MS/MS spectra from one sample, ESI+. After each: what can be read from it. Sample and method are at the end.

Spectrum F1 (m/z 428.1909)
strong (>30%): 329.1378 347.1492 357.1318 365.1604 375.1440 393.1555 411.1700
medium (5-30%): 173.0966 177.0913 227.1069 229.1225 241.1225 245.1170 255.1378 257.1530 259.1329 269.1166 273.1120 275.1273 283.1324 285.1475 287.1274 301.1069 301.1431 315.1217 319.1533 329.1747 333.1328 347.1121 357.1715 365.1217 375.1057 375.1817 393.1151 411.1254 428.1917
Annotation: Unassigned. tR 5.0 min.

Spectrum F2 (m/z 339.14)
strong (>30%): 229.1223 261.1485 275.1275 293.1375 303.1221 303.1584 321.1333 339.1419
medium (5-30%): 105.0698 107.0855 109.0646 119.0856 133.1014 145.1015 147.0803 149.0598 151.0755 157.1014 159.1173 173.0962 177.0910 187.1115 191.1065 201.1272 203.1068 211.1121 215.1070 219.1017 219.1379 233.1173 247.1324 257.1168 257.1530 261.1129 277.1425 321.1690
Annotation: Likely calcium adduct ion: CaC17H28O2Cl+. tR 5.0 min.

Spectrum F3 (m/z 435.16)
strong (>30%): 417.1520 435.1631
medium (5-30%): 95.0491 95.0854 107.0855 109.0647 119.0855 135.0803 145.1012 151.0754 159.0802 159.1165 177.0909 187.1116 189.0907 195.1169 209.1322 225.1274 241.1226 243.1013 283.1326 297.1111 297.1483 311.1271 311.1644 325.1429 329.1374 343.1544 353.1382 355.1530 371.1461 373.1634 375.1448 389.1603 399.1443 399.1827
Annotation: Small ions: 159.1165 C12H15+, 145.1012 C11H13+, 135.0803 C9H11O+, 119.0855 C9H11+, 109.0647 C7H9O+, 107.0855 C8H11+, 95.0854 C7H11+, 95.0491 C6H7O+. tR 5.0 min.

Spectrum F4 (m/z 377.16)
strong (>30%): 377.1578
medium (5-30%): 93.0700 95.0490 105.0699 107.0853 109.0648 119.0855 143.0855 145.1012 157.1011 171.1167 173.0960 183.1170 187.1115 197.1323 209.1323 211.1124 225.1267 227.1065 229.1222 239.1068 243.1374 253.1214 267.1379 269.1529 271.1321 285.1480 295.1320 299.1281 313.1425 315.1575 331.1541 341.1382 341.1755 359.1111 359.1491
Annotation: Small ions: 171.1167 C13H15+, 157.1011 C12H13+, 145.1012 C11H13+, 143.0855 C11H11+, 119.0855 C9H11+, 109.0648 C7H9O+, 107.0853 C8H11+, 105.0699 C8H9+, 95.0490 C6H7O+, 93.0700 C7H9+. tR 5.1 min.

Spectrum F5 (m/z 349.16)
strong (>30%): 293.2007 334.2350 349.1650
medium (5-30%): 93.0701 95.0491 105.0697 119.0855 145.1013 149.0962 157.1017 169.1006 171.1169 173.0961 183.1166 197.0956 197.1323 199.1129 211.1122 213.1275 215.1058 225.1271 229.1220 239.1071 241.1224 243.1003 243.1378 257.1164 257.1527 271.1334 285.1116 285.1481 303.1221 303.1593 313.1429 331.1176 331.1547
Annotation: Likely calcium adduct ion: CaC14H31NO4S+. tR 5.1 min.

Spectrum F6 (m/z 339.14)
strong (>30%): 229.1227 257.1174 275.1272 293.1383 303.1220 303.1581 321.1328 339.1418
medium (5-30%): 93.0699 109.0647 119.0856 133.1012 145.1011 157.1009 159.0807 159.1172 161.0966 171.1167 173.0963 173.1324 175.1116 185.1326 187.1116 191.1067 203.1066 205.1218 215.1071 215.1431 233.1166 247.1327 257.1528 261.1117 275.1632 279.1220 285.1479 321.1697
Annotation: Likely calcium adduct ion: CaC17H28O2Cl+. tR 5.1 min.

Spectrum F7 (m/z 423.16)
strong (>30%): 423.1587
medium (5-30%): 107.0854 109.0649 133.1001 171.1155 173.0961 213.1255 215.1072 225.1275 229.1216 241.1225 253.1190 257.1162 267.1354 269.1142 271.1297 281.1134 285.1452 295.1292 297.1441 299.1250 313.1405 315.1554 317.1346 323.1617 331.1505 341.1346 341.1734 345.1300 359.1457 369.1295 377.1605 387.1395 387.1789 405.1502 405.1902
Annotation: Likely metal adduct ion. tR 5.1 min.

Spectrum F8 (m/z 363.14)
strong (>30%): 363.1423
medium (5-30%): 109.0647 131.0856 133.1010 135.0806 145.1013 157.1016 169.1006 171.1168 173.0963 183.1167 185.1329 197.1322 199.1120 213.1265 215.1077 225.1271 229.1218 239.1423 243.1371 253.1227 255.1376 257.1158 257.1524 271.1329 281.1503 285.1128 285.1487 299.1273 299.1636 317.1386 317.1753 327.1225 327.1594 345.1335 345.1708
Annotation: Small ions: 171.1168 C13H15+, 169.1006 C13H13+, 157.1016 C12H13+, 145.1013 C11H13+, 135.0806 C9H11O+, 133.1010 C10H13+, 131.0856 C10H11+, 109.0647 C7H9O+. tR 5.0 min.

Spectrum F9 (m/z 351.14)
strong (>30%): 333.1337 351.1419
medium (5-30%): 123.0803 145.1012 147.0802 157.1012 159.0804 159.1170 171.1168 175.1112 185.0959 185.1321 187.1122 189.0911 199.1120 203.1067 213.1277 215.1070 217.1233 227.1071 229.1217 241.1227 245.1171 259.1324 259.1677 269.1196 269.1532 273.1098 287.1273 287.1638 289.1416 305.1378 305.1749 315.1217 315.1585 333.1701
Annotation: Likely calcium adduct ion: CaC18H28O2Cl+. tR 5.1 min.

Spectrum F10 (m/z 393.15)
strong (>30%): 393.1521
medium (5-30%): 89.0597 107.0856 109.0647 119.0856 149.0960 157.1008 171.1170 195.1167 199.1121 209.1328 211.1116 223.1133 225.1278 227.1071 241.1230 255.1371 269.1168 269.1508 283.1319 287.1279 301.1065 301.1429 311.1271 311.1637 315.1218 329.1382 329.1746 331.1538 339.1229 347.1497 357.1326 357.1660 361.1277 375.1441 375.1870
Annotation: Likely calcium adduct ion: CaC15H31NO6S+. tR 5.1 min.

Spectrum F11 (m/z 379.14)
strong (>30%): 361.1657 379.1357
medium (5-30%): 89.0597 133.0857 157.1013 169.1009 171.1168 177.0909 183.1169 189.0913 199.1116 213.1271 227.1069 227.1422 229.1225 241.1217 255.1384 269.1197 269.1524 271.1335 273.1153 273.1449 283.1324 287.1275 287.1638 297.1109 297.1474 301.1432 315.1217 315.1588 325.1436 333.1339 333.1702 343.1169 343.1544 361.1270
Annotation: Small ions: 171.1168 C13H15+, 169.1009 C13H13+, 157.1013 C12H13+, 133.0857 C6H13O3+, 89.0597 C4H9O2+. tR 5.1 min.

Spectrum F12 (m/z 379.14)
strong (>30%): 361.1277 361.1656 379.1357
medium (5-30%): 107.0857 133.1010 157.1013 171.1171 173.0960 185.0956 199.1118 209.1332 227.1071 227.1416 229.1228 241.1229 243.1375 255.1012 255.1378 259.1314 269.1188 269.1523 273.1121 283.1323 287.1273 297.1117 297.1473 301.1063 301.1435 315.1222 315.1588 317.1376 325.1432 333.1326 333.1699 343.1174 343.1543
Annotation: Small ions: 171.1171 C13H15+, 157.1013 C12H13+, 133.1010 C10H13+, 107.0857 C8H11+. tR 5.0 min.

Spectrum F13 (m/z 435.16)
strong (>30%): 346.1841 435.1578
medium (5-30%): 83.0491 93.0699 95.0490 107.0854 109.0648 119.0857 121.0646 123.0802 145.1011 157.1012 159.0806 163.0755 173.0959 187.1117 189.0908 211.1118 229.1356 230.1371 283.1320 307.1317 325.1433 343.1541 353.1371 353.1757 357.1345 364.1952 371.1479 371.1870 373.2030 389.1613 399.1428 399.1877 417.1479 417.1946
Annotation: Small ions: 157.1012 C12H13+, 145.1011 C11H13+, 123.0802 C8H11O+, 121.0646 C8H9O+, 119.0857 C9H11+, 109.0648 C7H9O+, 107.0854 C8H11+, 95.0490 C6H7O+, 93.0699 C7H9+, 83.0491 C5H7O+. tR 5.2 min.

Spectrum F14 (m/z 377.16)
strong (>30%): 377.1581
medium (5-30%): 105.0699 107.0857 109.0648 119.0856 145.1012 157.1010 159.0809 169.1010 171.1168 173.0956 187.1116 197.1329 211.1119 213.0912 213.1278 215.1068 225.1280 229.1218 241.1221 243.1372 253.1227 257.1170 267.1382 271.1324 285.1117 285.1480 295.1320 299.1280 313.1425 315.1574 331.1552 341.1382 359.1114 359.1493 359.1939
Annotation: Small ions: 171.1168 C13H15+, 169.1010 C13H13+, 157.1010 C12H13+, 145.1012 C11H13+, 119.0856 C9H11+, 109.0648 C7H9O+, 107.0857 C8H11+, 105.0699 C8H9+. tR 5.0 min.

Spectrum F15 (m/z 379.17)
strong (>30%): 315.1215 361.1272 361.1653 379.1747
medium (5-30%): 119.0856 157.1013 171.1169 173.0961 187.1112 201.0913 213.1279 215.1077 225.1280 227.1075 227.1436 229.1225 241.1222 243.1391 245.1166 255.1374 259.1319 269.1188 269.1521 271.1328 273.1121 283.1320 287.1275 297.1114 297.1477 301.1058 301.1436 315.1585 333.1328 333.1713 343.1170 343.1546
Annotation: Likely calcium adduct ion: CaC15H33NO5S+. tR 5.1 min.

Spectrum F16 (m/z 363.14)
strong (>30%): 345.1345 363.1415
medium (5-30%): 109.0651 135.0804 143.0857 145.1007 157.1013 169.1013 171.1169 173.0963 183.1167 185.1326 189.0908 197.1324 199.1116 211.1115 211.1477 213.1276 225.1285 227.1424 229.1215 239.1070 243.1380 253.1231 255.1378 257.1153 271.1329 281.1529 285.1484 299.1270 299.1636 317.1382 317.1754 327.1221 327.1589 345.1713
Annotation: Small ions: 171.1169 C13H15+, 169.1013 C13H13+, 157.1013 C12H13+, 145.1007 C11H13+, 143.0857 C11H11+, 135.0804 C9H11O+, 109.0651 C7H9O+. tR 5.2 min.

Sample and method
Source given for the study: environmental samples
Mass spectrometer: Q Exactive
Study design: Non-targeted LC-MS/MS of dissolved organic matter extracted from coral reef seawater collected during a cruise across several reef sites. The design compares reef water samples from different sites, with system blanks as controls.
Setting: coral reef
Extract: PPL solid phase extraction
Material: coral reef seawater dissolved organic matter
Title: Coral Reef DOM - HRAMP
Tags: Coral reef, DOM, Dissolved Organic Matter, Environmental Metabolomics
